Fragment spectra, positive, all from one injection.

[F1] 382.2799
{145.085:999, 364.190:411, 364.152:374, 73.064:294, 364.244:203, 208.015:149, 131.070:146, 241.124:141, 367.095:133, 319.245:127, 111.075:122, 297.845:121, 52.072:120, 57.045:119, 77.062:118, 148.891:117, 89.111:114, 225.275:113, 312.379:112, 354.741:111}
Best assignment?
By mass alone: 145.085 C7H13O3+, 131.070 C6H11O3+, 73.064 C4H9O+. It comes off at 375 s.

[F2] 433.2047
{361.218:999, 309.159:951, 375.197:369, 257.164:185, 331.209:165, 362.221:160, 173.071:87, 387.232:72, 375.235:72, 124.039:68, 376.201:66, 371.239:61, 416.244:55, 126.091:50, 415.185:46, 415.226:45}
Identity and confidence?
Best ion formula, uncertain: C18H34NaO10+. Another ion of the same compound would help confirm this. (p = 0.63). It comes off at 323 s.
Fragment ions: m/z 331.209 C15H32NaO6+; m/z 361.218 C16H34NaO7+ (loss of C2O3); m/z 375.197 C16H32NaO8+ (loss of C2H2O2)

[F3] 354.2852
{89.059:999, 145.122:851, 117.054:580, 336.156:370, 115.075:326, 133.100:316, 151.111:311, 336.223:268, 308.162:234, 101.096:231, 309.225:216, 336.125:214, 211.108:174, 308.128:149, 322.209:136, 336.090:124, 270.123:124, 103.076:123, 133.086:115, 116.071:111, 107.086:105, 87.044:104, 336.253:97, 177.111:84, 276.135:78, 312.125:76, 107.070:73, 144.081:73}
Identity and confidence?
Best ion formula, uncertain: C17H40NO6+. The call may need more than this one scan. (p = 0.59). It comes off at 352 s.
Chance of each structure for C17H36O6 [M+NH4]+: CCOCC(C)OCC(C)OCC(C)OCC(C)OCC(C)O: 12%; something else: 88%
Fragment ions: m/z 87.044 C4H7O2+; m/z 89.059 C4H9O2+; m/z 101.096 C6H13O+; m/z 103.076 C5H11O2+; m/z 107.070 C4H11O3+; m/z 107.086 C8H11+; m/z 115.075 C6H11O2+; m/z 117.054 C5H9O3+; m/z 133.086 C6H13O3+; m/z 133.100 C10H13+; m/z 145.122 C8H17O2+; m/z 151.111 C10H15O+; m/z 177.111 C8H17O4+; m/z 309.225 C15H33O6+ (loss of C2H7N)

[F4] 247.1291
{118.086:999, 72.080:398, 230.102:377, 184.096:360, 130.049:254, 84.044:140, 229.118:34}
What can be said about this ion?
Likely gamma-glutamylvaline, CC(C)C(NC(=O)CCC(N)C(=O)O)C(=O)O (C10H18N2O5, [M+H]+). Likely class: Carboxylic acids and derivatives. (p = 0.71). It comes off at 69 s.
Chance of each structure for C10H18N2O5 [M+H]+: gamma-glutamylvaline, CC(C)C(NC(=O)CCC(N)C(=O)O)C(=O)O: 71%; 2-amino-5-[[(1S)-1-carboxybutyl]amino]-5-oxopentanoic acid, CCCC(NC(=O)CCC(N)C(=O)O)C(=O)O: 8%; something else: 21%
Fragment ions: m/z 72.080 C4H10N+ valine immonium; m/z 84.044 C4H6NO+; m/z 118.086 C5H12NO2+ (piece *NC(C(=O)O)C(C)C); m/z 130.049 C5H8NO3+ (piece *C(=O)CCC(N)C(=O)O); m/z 184.096 C9H14NO3+ (loss of CH5NO2); m/z 230.102 C10H16NO5+ (loss of NH3)

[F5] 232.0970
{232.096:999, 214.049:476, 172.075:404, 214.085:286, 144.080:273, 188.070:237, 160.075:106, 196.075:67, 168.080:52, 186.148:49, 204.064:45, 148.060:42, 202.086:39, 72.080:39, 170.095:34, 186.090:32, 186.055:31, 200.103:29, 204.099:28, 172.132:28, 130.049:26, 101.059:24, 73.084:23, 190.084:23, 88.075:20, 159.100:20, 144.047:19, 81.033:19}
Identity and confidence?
The ion is C13H14NO3+. (p = 0.99). It comes off at 145 s.
Chance of each structure for C13H13NO3 [M+H]+: 2-(1,3,4,9-tetrahydropyrano[3,4-b]indol-1-yl)acetic acid, O=C(O)CC1OCCc2c1[nH]c1ccccc21: 41%; 1,3,4,9-tetrahydropyrano[3,4-b]indol-1-yl acetate, CC(=O)OC1OCCc2c1[nH]c1ccccc21: 12%; 5-(1H-indol-3-yl)-2-oxopentanoic acid, O=C(O)C(=O)CCCc1c[nH]c2ccccc12: 4%; something else: 43%
Fragment ions: m/z 101.059 C5H9O2+; m/z 130.049 C5H8NO3+; m/z 144.080 C10H10N+ (loss of C3H4O3); m/z 160.075 C10H10NO+ (loss of C3H4O2); m/z 168.080 C12H10N+ (loss of CH2O2 + H2O); m/z 170.095 C12H12N+ (loss of CH2O3); m/z 172.075 C11H10NO+ (loss of C2H4O2); m/z 186.090 C12H12NO+ (loss of CH2O2); m/z 188.070 C11H10NO2+ (loss of C2H4O); m/z 196.075 C13H10NO+ (loss of 2 H2O); m/z 202.086 C12H12NO2+ (loss of CH2O); m/z 204.064 C11H10NO3+ (loss of C2H4); m/z 214.085 C13H12NO2+ (loss of H2O); m/z 232.096 C13H14NO3+ precursor

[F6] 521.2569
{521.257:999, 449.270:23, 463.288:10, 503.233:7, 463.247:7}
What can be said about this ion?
The ion is C22H42NaO12+. Another ion of the same compound would help confirm this. It comes off at 340 s.

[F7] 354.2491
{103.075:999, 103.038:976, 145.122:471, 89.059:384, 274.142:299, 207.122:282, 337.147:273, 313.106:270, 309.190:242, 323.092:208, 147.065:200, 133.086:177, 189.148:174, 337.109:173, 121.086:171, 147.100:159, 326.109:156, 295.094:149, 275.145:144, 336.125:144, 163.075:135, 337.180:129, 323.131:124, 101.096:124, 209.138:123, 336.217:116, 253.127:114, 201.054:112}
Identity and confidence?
Ion C16H36NO7+, likely [M+NH4]+ of C16H32O7; structure open. (p = 0.88). It comes off at 326 s.
Fragment ions: m/z 89.059 C4H9O2+; m/z 101.096 C6H13O+; m/z 103.038 C4H7O3+; m/z 103.075 C5H11O2+; m/z 121.086 C5H13O3+; m/z 133.086 C6H13O3+; m/z 145.122 C8H17O2+; m/z 147.065 C6H11O4+; m/z 147.100 C7H15O3+; m/z 163.075 C10H11O2+; m/z 189.148 C10H21O3+; m/z 207.122 C9H19O5+; m/z 209.138 C9H21O5+; m/z 253.127 C10H21O7+; m/z 309.190 C14H29O7+ (loss of C2H7N)

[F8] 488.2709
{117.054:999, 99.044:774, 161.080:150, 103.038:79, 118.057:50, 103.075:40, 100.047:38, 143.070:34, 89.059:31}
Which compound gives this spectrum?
Tentatively O=C(O)CCOCCOCCOCCOCCOCCOCCOCCOCCC(=O)O (C20H38O12, [M+NH4]+). Likely class: Carboxylic acids and derivatives. (p = 0.64). It comes off at 266 s.
Chance of each structure for C20H38O12 [M+NH4]+: O=C(O)CCOCCOCCOCCOCCOCCOCCOCCOCCC(=O)O: 64%; COC(=O)COCCOCCOCCOCCOCCOCCOCCOCC(=O)OC: 7%; something else: 29%
Fragment ions: m/z 99.044 C5H7O2+; m/z 103.038 C4H7O3+; m/z 103.075 C5H11O2+; m/z 117.054 C5H9O3+; m/z 161.080 C7H13O4+

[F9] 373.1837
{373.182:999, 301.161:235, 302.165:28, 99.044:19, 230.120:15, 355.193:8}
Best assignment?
By mass alone: 99.044 C5H7O2+. Formula candidates: C22H29O3S+, score 0.40; C16H30NaO8+, score 0.17. It comes off at 371 s.

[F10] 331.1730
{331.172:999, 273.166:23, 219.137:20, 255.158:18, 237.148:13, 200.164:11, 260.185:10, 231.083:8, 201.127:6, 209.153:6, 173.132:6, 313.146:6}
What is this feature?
By mass alone: 173.132 C13H17+. Formula candidates: C14H28NaO7+, score 0.24. It comes off at 328 s.

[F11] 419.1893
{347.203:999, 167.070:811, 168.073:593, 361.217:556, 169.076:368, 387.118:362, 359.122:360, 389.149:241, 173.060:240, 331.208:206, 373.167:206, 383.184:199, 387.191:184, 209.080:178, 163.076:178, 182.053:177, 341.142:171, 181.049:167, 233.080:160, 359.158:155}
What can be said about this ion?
The ion is C17H32NaO10+. Another ion of the same compound would help confirm this. It comes off at 294 s.

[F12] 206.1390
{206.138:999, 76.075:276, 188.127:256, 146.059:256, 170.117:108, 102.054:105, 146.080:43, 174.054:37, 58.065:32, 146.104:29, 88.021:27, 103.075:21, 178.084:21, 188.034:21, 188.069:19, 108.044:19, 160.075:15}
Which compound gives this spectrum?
Likely Dexpanthenol, CC(C)(CO)C(O)C(=O)NCCCO (C9H19NO4, [M+H]+). Likely class: Fatty Acyls. (p = 0.81). It comes off at 99 s.
Chance of each structure for C9H19NO4 [M+H]+: Dexpanthenol, CC(C)(CO)C(O)C(=O)NCCCO: 81%; something else: 19%
Fragment ions: m/z 58.065 C3H8N+; m/z 76.075 C3H10NO+; m/z 102.054 C4H8NO2+ (piece *C(=O)NCCCO); m/z 103.075 C5H11O2+ (piece *C(O)C(C)(C)CO); m/z 108.044 C6H6NO+ (loss of C3H14O3); m/z 146.080 C6H12NO3+ (piece *NC(=O)C(O)C(C)(C)CO); m/z 170.117 C9H16NO2+ (loss of 2 H2O); m/z 188.127 C9H18NO3+ (loss of H2O); m/z 206.138 C9H20NO4+ precursor

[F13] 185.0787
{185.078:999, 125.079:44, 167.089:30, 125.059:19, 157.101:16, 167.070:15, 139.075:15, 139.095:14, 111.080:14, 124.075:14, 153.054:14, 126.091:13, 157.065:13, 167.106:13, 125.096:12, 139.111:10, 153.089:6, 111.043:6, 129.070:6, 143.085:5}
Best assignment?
By mass alone: 153.054 C8H9O3+, 139.075 C8H11O2+, 125.096 C8H13O+, 125.059 C7H9O2+, 124.075 C7H10NO+, 111.080 C7H11O+, 111.043 C6H7O2+. It comes off at 205 s.

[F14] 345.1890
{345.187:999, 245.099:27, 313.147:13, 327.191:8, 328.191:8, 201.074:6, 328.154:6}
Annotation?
The ion is C15H30NaO7+. Another ion of the same compound would help confirm this. It comes off at 393 s.

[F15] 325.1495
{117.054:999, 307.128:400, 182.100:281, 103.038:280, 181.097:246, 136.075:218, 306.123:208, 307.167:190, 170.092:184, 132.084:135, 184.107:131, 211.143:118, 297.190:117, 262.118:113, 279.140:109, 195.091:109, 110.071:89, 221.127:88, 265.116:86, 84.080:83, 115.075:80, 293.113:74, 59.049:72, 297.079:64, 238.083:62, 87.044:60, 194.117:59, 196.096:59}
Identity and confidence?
Best ion formula, uncertain: C13H25O9+. Another ion of the same compound would help confirm this. It comes off at 207 s.

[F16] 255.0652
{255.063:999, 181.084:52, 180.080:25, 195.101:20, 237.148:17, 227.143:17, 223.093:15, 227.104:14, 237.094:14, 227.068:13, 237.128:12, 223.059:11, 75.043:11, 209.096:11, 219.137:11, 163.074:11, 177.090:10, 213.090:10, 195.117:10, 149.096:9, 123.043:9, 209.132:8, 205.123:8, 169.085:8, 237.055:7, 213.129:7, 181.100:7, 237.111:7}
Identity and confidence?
Likely calcium adduct ion: CaC9H15N2O4+. (p = 0.50). It comes off at 316 s.

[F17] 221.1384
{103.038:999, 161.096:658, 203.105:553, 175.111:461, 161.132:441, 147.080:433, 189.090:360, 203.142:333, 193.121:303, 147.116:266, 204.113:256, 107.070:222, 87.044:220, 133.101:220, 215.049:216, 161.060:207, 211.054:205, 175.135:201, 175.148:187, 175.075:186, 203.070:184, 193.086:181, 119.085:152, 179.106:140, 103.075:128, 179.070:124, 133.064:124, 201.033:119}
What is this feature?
Best ion formula, uncertain: C10H21O5+. The call may need more than this one scan. It comes off at 297 s.

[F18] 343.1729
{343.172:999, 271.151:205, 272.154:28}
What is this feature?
Ion C15H28NaO7+, likely [M+Na]+ of C15H28O7; structure open. (p = 0.78). It comes off at 309 s.
Chance of each structure for C15H28O7 [M+Na]+: C=CC(=O)OCCOCCOCCOCCOCCOCC: 10%; C=CC(=O)OC(C)COCC(COCC(C)O)OCC(C)O: 10%; C=CC(=O)OCC(O)COCCCCCCOCC(O)CO: 5%; C=CC(=O)OCCOCC(COCCOC)COCCOC: 3%; something else: 72%
Fragment ions: m/z 271.151 C12H24NaO5+ (loss of C3H4O2); m/z 343.172 C15H28NaO7+ precursor

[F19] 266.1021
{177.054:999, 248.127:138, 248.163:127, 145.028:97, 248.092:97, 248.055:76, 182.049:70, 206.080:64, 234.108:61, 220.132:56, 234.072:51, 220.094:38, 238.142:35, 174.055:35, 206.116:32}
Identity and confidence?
Best ion formula, uncertain: C13H16NO5+. A better scan would help confirm this. (p = 0.74). It comes off at 246 s.
Fragment ions: m/z 145.028 C9H5O2+; m/z 177.054 C10H9O3+ (loss of C3H7NO2); m/z 206.080 C11H12NO3+ (loss of C2H4O2)

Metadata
Source given for the study: environmental samples
MS platform: LTQ Orbitrap Elite
Study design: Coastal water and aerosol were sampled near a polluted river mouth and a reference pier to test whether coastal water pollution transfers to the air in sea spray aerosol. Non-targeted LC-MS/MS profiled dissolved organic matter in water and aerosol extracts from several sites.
Site: Tijuana River
Latitude and longitude as deposited: 32.55 N, 117.08 W
Material: seawater or river water
Extract: PPL solid-phase extraction
Setting: river water (Tijuana River)
Method: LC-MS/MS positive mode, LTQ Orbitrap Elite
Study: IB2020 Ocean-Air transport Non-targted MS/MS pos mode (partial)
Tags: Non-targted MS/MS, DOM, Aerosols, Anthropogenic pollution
